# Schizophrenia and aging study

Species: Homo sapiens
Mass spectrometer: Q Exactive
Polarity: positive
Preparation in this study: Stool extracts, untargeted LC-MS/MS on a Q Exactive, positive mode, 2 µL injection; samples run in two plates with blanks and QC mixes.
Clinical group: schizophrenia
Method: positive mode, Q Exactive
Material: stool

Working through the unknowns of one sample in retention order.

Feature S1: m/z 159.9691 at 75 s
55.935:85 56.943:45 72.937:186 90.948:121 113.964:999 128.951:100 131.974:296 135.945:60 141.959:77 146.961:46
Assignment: Reads as inorganic or metal-containing ion.

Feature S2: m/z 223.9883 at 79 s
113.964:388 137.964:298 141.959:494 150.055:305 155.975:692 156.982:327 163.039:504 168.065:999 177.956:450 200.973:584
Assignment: Reads as inorganic or metal-containing ion. This scan alone may not settle the call.

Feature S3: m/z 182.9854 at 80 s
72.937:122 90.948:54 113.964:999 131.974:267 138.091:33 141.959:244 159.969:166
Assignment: Reads as inorganic or metal-containing ion.

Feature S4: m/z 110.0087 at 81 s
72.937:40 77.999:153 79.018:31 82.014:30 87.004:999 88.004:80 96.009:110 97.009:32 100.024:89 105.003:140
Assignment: Reads as magnesium adduct ion (MgC3H4NO2+).

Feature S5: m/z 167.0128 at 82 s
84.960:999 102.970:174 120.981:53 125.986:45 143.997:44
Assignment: Reads as inorganic or metal-containing ion.

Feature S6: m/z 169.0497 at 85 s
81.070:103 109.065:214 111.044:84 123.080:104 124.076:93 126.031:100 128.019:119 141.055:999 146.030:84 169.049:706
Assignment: Tentatively 2,6-Dimethoxyquinone, COC1=CC(=O)C=C(OC)C1=O (C8H8O4, [M+H]+). Class: Organooxygen compounds. This scan alone may not settle the call.
Peak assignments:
m/z 81.070 C6H9+
m/z 111.044 C6H7O2+
m/z 141.055 C7H9O3+
m/z 169.049 C8H9O4+ (precursor)
Candidates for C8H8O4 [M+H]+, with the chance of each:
2,6-Dimethoxyquinone, COC1=CC(=O)C=C(OC)C1=O, p=0.64
2,5-Dimethoxy-1,4-benzoquinone, COC1=CC(=O)C(OC)=CC1=O, p=0.07
4,5-dimethoxycyclohexa-3,5-diene-1,2-dione, COC1=CC(=O)C(=O)C=C1OC, p=0.06
3,5-dimethoxycyclohexa-3,5-diene-1,2-dione, COC1=CC(=O)C(=O)C(OC)=C1, p=0.03
not listed, p=0.20

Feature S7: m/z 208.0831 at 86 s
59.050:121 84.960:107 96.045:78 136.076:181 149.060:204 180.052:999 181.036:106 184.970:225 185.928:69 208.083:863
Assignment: Neutral losses: C2H4 to 180.052. Small ions: 136.076 C8H10NO+, 59.050 C3H7O+. Commonly read as 136.076 (tyrosine immonium), though other structures fit.

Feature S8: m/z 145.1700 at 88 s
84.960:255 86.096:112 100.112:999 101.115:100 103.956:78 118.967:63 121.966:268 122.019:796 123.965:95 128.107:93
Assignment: C8H21N2+; most likely C8H20N2 as [M+H]+. No structure assigned. Some main peaks are unassigned, so the spectrum may be mixed.

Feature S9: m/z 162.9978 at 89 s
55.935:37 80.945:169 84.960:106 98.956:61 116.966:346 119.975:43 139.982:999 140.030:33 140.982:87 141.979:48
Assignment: Reads as inorganic or metal-containing ion.

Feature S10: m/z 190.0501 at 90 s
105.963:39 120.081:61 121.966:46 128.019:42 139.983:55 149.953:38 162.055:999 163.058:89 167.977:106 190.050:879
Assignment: [M+H]+ of C10H7NO3, probably Kynurenic acid, O=C(O)c1cc(=O)c2ccccc2[nH]1. Class: Quinolines and derivatives. This scan alone may not settle the call.
Peak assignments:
m/z 162.055 C9H8NO2+
m/z 190.050 C10H8NO3+ (precursor)
Candidates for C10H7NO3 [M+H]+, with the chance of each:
Kynurenic acid, O=C(O)c1cc(=O)c2ccccc2[nH]1, p=0.72
not listed, p=0.28

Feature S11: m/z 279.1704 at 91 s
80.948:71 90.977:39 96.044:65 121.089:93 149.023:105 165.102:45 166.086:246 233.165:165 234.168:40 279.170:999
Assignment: Tentative composition C15H23N2O3+.
Peak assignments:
m/z 96.044 C5H6NO+
m/z 121.089 C8H11N+•
m/z 149.023 C8H5O3+
m/z 165.102 C9H13N2O+
m/z 166.086 C9H12NO2+
m/z 233.165 C14H21N2O+
m/z 279.170 C15H23N2O3+ (precursor)

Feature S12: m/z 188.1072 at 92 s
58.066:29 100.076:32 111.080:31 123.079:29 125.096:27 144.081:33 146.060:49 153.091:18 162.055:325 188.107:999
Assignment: Reads as calcium adduct ion (CaC6H18N3O+).

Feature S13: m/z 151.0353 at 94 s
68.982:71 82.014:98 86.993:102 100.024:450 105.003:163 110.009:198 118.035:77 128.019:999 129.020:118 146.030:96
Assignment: Reads as magnesium adduct ion (MgC5H7N2O2+).

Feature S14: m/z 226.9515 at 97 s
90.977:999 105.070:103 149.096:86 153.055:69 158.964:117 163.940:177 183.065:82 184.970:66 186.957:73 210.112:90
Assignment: Reads as inorganic or metal-containing ion. This scan alone may not settle the call.

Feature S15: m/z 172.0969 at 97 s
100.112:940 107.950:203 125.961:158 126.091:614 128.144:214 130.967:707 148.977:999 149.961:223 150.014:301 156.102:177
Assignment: C8H14NO3+; most likely C8H13NO3 as [M+H]+. No structure assigned. Some main peaks are unassigned, so the spectrum may be mixed.

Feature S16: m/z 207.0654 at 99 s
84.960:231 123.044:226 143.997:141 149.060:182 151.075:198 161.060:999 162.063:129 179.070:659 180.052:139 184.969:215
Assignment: The ion is C11H11O4+. This scan alone may not settle the call.
Peak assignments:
m/z 123.044 C7H7O2+
m/z 149.060 C9H9O2+
m/z 151.075 C9H11O2+
m/z 161.060 C10H9O2+
m/z 179.070 C10H11O3+

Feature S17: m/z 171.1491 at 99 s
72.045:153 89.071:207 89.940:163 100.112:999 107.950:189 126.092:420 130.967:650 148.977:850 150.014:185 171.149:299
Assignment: C9H19N2O+; most likely C9H18N2O as [M+H]+. No structure assigned. Some main peaks are unassigned, so the spectrum may be mixed.

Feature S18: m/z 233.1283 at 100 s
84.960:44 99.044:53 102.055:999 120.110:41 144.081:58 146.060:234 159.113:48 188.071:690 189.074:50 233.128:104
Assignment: [M+H]+ of C13H16N2O2, probably 2-(dimethylamino)-3-(1H-indol-3-yl)propanoic acid, CN(C)C(Cc1c[nH]c2ccccc12)C(=O)O. Class: Indoles and derivatives.
Peak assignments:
m/z 99.044 C5H7O2+
m/z 102.055 C4H8NO2+ from *C(C(=O)O)N(C)C
m/z 144.081 C10H10N+
m/z 146.060 C9H8NO+
m/z 188.071 C11H10NO2+
m/z 233.128 C13H17N2O2+ (precursor)
Candidates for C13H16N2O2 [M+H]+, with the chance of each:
2-(dimethylamino)-3-(1H-indol-3-yl)propanoic acid, CN(C)C(Cc1c[nH]c2ccccc12)C(=O)O, p=0.78
not listed, p=0.22

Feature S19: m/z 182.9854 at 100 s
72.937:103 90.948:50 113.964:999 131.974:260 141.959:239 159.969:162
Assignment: Reads as inorganic or metal-containing ion.

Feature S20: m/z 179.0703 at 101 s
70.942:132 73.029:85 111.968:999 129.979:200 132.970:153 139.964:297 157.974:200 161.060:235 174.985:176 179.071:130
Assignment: Tentative composition C10H11O3+. This scan alone may not settle the call. Some main peaks are unassigned, so the spectrum may be mixed.

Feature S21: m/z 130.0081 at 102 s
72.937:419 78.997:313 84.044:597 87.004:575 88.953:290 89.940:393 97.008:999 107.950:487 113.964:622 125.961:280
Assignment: Unassigned.

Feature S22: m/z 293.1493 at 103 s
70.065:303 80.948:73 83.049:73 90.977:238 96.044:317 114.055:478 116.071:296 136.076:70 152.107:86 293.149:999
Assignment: C15H21N2O4+; most likely C15H20N2O4 as [M+H]+. No structure assigned. Class: Carboxylic acids and derivatives.
Peak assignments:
m/z 70.065 C4H8N+
m/z 83.049 C5H7O+
m/z 96.044 C5H6NO+
m/z 114.055 C5H8NO2+
m/z 116.071 C5H10NO2+
m/z 136.076 C8H10NO+
m/z 152.107 C9H14NO+
m/z 293.149 C15H21N2O4+ (precursor)

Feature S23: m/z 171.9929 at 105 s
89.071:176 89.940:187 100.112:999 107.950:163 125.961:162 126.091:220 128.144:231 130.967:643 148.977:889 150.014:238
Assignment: Reads as inorganic or metal-containing ion.

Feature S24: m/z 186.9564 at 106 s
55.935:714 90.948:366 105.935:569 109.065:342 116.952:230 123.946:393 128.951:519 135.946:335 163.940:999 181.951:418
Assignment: Reads as inorganic or metal-containing ion.

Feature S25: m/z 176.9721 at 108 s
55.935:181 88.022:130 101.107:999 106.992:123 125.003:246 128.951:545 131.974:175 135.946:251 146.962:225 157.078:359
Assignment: Reads as iron adduct ion (FeC3H7NO4+).

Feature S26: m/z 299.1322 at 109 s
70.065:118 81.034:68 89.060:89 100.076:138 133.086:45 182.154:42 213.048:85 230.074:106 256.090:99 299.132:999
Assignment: The ion is C16H19N4S+.

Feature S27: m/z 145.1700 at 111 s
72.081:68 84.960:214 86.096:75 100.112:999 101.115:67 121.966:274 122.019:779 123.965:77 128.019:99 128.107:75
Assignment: C8H21N2+; most likely C8H20N2 as [M+H]+. No structure assigned. Some main peaks are unassigned, so the spectrum may be mixed.

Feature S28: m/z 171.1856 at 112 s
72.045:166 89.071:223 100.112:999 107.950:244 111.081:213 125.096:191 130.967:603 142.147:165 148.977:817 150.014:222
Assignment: Tentative composition C10H23N2+. This scan alone may not settle the call. Some main peaks are unassigned, so the spectrum may be mixed.

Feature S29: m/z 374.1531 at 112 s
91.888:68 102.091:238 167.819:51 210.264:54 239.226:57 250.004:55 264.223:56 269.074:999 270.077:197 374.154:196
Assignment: Tentative composition C19H24N3O3S+. This ion alone may not settle the call.
Peak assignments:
m/z 102.091 C5H12NO+
m/z 269.074 C15H13N2OS+
m/z 374.154 C19H24N3O3S+ (precursor)

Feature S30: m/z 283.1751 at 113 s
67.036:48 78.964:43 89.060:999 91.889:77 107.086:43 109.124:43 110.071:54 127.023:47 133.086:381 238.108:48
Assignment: [M+H]+ of C12H26O7, probably Hexaethylene glycol, OCCOCCOCCOCCOCCOCCO. Class: Organooxygen compounds.
Peak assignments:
m/z 89.060 C4H9O2+ from *CCOCCO
m/z 107.086 C8H11+
m/z 133.086 C6H13O3+ from *CCOCCOCCO
Candidates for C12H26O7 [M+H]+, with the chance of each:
Hexaethylene glycol, OCCOCCOCCOCCOCCOCCO, p=0.80
not listed, p=0.20
